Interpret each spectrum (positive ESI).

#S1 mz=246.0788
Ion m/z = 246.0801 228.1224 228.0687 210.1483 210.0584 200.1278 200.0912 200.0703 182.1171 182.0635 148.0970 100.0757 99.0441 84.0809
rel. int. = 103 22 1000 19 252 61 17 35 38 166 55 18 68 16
ion = [precursor] - [C10H14NO3S+ loss of H2O] - [C10H12NO2S+ loss of 2 H2O] - - - - [C9H12NOS+ loss of CH2O2 + H2O] [C6H14NO3+ loss of C4H2OS] - [C5H7O2+] -
Result: Ion C10H16NO4S+, likely [M+H]+ of C10H15NO4S; structure open. Retention time: 8.1 min.
Ranked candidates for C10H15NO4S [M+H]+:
  17% O=C(O)CCCCC1SCC2NC(=O)OC21
  5% O=C(O)CCCCC(=O)NC1CCSC1=O (in silico)
  78% other

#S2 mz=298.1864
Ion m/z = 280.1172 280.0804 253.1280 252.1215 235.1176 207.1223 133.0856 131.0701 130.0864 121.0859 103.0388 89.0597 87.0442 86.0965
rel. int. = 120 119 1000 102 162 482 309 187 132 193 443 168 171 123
ion = - - [C10H21O7+ loss of C2H7N] - [C10H19O6+ loss of C2H9NO] [C9H19O5+ loss of C3H9NO2] [C6H13O3+] [C6H11O3+] - [C5H13O3+] [C4H7O3+] [C4H9O2+] [C4H7O2+] -
Result: Ion C12H28NO7+, likely [M+NH4]+ of C12H24O7; structure open. Retention time: 8.1 min.
Ranked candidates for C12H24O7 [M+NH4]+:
  26% CCOC(=O)COCCOCCOCCOCCO
  74% other

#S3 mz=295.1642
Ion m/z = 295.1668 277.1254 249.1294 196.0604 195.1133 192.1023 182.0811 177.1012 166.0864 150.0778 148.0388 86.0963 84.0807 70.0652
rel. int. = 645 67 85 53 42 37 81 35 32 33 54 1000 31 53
ion = [precursor] - - [C9H10NO4+ loss of C6H13N] [C10H15N2O2+] - [C9H12NO3+] - - - [C8H6NO2+] [C5H12N+] - [C4H8N+]
Result: [M+H]+ of C15H22N2O4; a weak lead is H-Leu-Tyr-OH, CC(C)CC(N)C(=O)NC(Cc1ccc(O)cc1)C(=O)O or something close to it. Class: Carboxylic acids and derivatives. Retention time: 8.2 min.
Ranked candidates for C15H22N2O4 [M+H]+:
  62% H-Leu-Tyr-OH, CC(C)CC(N)C(=O)NC(Cc1ccc(O)cc1)C(=O)O
  11% Ile-Tyr, CCC(C)C(N)C(=O)NC(Cc1ccc(O)cc1)C(=O)O
  27% other

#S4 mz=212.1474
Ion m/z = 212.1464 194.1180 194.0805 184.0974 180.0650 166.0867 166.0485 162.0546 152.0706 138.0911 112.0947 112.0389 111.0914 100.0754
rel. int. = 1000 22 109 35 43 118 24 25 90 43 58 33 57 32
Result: No annotation. Retention time: 8.1 min.

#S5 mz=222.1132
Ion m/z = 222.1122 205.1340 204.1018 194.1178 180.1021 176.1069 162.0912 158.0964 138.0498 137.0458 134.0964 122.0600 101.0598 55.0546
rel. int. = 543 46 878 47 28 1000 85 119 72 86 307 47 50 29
ion = [precursor] - [C12H14NO2+ loss of H2O] [C11H16NO2+ loss of CO] - [C11H14NO+ loss of CH2O2] [C10H12NO+ loss of C2H4O2] [C11H12N+ loss of CH2O2 + H2O] - - [C9H12N+ loss of C3H4O3] [C7H8NO+] [C5H9O2+] -
Result: Ion C12H16NO3+, likely [M+H]+ of C12H15NO3; structure open. Retention time: 8.3 min.

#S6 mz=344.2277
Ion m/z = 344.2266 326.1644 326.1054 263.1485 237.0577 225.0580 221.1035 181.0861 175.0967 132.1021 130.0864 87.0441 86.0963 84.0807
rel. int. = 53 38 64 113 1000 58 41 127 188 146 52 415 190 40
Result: Fragments with one fitting formula: 132.1021 C6H14NO2+, 130.0864 C6H12NO2+, 87.0441 C4H7O2+, 86.0963 C5H12N+. Often a marker: 86.0963 (leucine or isoleucine immonium); isomers are possible. Retention time: 8.2 min.

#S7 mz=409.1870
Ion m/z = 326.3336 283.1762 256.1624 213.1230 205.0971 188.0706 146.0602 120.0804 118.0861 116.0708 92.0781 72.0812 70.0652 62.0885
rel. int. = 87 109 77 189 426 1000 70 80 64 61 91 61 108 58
ion = - - - [C10H17N2O3+] [C11H13N2O2+] [C11H10NO2+] [C9H8NO+] [C8H10N+] [C5H12NO2+] [C5H10NO2+] - [C4H10N+] [C4H8N+] -
Result: Best ion formula, uncertain: C22H25N4O4+. This ion alone may not settle the call. Retention time: 8.2 min.

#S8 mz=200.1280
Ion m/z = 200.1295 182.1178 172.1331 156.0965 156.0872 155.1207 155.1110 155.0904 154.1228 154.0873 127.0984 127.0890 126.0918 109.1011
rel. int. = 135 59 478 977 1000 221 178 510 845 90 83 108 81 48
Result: Ion C10H18NO3+, likely [M+H]+ of C10H17NO3; structure open. Much of the strong signal is not assigned to this ion. Retention time: 8.2 min.

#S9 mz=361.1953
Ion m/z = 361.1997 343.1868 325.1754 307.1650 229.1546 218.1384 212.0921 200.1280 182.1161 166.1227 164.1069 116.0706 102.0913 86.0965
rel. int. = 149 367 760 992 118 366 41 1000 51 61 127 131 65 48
ion = [precursor] [C16H27N2O6+ loss of H2O] [C16H25N2O5+ loss of 2 H2O] [C16H23N2O4+ loss of 3 H2O] [C11H21N2O3+] [C10H20NO4+] [C10H14NO4+] [C10H18NO3+] - [C10H16NO+] [C10H14NO+] [C5H10NO2+] [C5H12NO+] [C5H12N+]
Result: Ion C16H29N2O7+, likely [M+H]+ of C16H28N2O7; structure open. Class: Carboxylic acids and derivatives. Retention time: 8.3 min.

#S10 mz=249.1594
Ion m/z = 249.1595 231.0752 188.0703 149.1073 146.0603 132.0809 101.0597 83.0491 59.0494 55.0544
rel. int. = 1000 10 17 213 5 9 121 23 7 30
ion = [precursor] - - [C9H13N2+] - [C9H10N+] [C5H9O2+] [C5H7O+] - [C4H7+]
Result: Best ion formula, uncertain: C14H21N2O2+. A better scan would help confirm this. Retention time: 8.3 min.

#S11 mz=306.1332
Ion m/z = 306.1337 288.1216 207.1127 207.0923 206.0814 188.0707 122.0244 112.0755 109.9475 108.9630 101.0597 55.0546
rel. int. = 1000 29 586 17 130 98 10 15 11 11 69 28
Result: Best ion formula, uncertain: C16H20NO5+. The call may need more than this one scan. Retention time: 8.2 min.

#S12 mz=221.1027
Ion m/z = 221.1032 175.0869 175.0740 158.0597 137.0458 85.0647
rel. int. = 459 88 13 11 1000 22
ion = [precursor] - - - [C5H5N4O+ loss of C5H8O] -
Result: Best ion formula, uncertain: C10H13N4O2+. Retention time: 8.3 min.
Ranked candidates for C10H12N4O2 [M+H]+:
  8% 7-(4-oxopentan-2-yl)-1H-purin-6-one, CC(=O)CC(C)n1cnc2nc[nH]c(=O)c21
  5% 9-(4-oxopentan-2-yl)-1H-purin-6-one, CC(=O)CC(C)n1cnc2c(=O)[nH]cnc21
  87% other

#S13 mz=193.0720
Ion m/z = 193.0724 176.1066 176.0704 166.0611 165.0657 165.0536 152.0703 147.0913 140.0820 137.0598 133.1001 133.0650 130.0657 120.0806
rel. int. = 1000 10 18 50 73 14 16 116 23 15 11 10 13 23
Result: Best ion formula, uncertain: C8H9N4O2+. The call may need more than this one scan. Retention time: 8.1 min.

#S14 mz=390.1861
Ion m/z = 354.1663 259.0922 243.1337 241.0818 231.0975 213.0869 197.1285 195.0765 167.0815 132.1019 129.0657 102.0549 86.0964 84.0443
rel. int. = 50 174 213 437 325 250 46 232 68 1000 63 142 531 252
ion = [C16H24N3O6+ loss of 2 H2O] [C10H15N2O6+] [C11H19N2O4+] [C10H13N2O5+] [C9H15N2O5+] [C9H13N2O4+] [C10H17N2O2+] [C9H11N2O3+] [C8H11N2O2+] [C6H14NO2+] [C5H9N2O2+] [C4H8NO2+] [C5H12N+] [C4H6NO+]
Result: [M+H]+ of C16H27N3O8; a weak lead is Glu-Glu-Leu, CC(C)CC(NC(=O)C(CCC(=O)O)NC(=O)C(N)CCC(=O)O)C(=O)O or something close to it. Class: Polypeptides. Retention time: 8.3 min.
Ranked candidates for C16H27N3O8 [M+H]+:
  34% Glu-Glu-Leu, CC(C)CC(NC(=O)C(CCC(=O)O)NC(=O)C(N)CCC(=O)O)C(=O)O
  10% Glu-Glu-Ile, CCC(C)C(NC(=O)C(CCC(=O)O)NC(=O)C(N)CCC(=O)O)C(=O)O
  56% other

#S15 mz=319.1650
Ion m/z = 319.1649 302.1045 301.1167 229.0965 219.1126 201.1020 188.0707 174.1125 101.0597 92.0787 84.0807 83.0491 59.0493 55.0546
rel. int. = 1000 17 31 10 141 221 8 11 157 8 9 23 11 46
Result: Ranked ion formulas (unconfirmed): C17H23N2O4+ 0.86. Assuming C17H23N2O4+: fragments: 229.0965 C13H13N2O2+, 219.1126 C12H15N2O2+, 201.1020 C12H13N2O+, 174.1125 C8H16NO3+, 101.0597 C5H9O2+, 84.0807 C5H10N+, 83.0491 C5H7O+, 59.0493 C3H7O+, 55.0546 C4H7+. Retention time: 8.2 min.

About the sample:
Source: Homo sapiens
Preparation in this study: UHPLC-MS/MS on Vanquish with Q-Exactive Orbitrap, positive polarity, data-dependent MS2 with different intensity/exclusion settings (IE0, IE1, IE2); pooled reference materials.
Extract: wet
Treatment: vegan diet
Material: stool
Method: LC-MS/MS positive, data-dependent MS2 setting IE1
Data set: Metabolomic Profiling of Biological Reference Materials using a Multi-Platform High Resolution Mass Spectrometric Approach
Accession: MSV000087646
